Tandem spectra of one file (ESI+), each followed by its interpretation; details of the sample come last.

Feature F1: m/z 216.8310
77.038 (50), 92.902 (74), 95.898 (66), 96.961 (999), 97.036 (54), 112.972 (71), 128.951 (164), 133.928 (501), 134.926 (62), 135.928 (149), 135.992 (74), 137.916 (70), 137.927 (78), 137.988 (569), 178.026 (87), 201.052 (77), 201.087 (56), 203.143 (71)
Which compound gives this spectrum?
Likely inorganic or metal-containing ion. Eluted at 318 s.

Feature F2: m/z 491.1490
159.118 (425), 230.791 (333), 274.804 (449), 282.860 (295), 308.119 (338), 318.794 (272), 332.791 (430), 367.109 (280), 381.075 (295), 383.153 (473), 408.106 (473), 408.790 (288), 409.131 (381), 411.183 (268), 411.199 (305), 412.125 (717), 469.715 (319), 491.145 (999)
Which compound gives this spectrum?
Losses from the precursor: HPO3 to 411.183. No confident formula. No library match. Eluted at 318 s.

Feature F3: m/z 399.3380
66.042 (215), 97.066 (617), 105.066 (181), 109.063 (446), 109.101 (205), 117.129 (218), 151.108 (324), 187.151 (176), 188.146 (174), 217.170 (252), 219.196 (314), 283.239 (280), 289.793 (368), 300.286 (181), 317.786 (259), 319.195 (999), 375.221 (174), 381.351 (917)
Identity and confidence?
No confident formula. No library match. Eluted at 319 s.

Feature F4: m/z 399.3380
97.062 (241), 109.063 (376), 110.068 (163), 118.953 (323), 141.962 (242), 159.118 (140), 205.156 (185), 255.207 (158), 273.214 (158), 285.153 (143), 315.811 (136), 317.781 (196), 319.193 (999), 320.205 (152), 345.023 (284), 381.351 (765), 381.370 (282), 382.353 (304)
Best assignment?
No confident formula. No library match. Eluted at 319 s.

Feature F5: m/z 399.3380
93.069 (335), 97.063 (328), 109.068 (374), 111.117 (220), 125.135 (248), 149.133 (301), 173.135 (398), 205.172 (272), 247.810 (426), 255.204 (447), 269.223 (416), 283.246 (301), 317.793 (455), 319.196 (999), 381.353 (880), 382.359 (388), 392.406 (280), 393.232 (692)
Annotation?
No confident formula. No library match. Eluted at 319 s.

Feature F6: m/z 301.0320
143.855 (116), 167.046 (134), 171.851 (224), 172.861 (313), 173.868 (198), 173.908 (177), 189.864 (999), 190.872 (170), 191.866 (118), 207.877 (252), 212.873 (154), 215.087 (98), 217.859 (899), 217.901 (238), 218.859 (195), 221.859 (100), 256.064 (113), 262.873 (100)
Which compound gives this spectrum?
Likely inorganic or metal-containing ion. Eluted at 323 s.

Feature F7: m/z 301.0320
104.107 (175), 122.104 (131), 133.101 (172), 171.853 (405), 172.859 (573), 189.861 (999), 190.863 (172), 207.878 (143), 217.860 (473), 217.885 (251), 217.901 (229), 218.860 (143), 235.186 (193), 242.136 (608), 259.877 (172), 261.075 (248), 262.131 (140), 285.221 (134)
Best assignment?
No confident formula. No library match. Eluted at 325 s.

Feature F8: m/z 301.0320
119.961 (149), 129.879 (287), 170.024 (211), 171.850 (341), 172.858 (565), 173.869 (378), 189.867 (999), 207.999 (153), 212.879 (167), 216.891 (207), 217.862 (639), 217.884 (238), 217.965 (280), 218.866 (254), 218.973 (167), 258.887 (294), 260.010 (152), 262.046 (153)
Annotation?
Likely inorganic or metal-containing ion. Eluted at 326 s.

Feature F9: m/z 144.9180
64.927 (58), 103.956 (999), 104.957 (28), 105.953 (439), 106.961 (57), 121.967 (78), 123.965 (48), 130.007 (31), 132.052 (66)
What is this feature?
Likely inorganic or metal-containing ion. Eluted at 327 s.

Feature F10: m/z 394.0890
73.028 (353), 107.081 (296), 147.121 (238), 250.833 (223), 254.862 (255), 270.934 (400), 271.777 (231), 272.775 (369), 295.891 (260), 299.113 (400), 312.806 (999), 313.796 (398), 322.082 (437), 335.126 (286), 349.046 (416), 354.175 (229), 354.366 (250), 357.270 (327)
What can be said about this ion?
No confident formula. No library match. Eluted at 328 s.

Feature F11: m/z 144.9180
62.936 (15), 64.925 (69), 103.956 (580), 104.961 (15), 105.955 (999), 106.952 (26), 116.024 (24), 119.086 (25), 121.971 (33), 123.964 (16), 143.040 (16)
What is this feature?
Likely inorganic or metal-containing ion. Eluted at 328 s.

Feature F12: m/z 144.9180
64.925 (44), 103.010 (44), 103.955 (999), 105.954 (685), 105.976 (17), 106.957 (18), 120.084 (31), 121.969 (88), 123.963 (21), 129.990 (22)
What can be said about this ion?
Likely inorganic or metal-containing ion. Eluted at 329 s.

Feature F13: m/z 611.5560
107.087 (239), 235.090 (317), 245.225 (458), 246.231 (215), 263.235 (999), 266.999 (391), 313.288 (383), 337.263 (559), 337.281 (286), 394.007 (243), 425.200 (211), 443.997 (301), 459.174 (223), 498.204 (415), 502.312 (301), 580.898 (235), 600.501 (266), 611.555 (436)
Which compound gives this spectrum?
No confident formula. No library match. Eluted at 330 s.

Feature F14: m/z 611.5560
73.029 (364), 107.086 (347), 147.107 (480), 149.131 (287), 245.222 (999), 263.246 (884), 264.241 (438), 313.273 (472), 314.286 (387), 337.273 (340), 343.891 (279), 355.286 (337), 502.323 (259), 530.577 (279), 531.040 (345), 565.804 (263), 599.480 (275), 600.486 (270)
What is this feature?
No confident formula. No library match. Eluted at 331 s.

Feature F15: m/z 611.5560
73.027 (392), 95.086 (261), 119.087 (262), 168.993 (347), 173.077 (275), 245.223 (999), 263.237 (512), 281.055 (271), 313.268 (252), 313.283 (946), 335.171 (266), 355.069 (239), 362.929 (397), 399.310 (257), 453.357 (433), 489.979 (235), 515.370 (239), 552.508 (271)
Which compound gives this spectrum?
No confident formula. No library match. Eluted at 331 s.

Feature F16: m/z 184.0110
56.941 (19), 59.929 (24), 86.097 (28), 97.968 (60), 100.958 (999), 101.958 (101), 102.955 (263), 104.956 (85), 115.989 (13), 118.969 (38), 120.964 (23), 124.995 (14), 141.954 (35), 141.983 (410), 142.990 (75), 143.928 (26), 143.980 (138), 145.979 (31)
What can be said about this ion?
Likely inorganic or metal-containing ion. Eluted at 333 s.

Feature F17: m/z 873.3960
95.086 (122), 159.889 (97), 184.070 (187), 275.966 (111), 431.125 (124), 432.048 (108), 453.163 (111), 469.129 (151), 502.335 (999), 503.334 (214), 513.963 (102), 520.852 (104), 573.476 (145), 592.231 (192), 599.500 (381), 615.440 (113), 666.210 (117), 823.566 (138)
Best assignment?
No confident formula. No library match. Eluted at 334 s.

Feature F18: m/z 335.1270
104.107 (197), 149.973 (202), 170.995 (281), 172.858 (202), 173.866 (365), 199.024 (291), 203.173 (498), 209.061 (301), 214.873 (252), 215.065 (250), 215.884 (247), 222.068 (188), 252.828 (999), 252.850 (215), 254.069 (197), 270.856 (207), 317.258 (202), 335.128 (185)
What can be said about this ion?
No confident formula. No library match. Eluted at 335 s.

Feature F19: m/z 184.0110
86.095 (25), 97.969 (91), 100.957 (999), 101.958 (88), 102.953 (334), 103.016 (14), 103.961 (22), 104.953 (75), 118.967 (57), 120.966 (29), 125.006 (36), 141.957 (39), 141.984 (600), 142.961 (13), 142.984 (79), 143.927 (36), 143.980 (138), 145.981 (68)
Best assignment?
Likely inorganic or metal-containing ion. Eluted at 335 s.

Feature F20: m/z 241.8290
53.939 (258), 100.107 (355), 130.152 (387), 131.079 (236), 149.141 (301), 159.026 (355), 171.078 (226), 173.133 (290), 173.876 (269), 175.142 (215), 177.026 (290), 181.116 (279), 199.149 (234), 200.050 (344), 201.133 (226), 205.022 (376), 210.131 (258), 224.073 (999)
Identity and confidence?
No confident formula. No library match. Eluted at 335 s.

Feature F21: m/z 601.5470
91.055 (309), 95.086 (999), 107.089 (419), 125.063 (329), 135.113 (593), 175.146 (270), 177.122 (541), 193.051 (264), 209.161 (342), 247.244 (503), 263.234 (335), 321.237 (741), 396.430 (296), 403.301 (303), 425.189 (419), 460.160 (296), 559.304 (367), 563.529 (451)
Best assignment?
No confident formula. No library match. Eluted at 335 s.

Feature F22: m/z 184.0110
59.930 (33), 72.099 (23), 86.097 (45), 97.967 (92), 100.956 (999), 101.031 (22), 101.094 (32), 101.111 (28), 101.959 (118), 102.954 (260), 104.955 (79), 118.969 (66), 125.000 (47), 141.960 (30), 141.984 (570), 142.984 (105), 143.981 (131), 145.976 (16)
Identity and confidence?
Likely inorganic or metal-containing ion. Eluted at 336 s.

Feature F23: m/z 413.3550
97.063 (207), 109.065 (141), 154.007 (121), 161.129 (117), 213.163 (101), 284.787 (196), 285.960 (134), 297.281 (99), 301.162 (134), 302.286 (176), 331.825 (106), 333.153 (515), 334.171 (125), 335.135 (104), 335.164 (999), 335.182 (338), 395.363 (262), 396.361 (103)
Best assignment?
No confident formula. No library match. Eluted at 336 s.

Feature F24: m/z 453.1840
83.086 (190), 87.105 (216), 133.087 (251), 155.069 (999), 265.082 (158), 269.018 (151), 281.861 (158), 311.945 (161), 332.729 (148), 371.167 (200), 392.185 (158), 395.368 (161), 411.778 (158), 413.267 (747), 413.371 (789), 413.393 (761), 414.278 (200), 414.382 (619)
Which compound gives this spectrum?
No confident formula. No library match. Eluted at 337 s.

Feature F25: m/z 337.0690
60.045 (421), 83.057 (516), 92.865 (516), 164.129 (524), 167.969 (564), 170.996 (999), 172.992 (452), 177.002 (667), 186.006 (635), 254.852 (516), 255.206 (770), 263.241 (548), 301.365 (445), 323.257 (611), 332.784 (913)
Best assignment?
Tentative composition C17H14NaO6+. This scan alone may not settle the call. Eluted at 339 s.

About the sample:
Organism listed for the study: Lecanicillium psalliotae
Instrument: Xevo TQ MS
Strain: H35
Data set: L psaliote H35 pure compared on three substrates
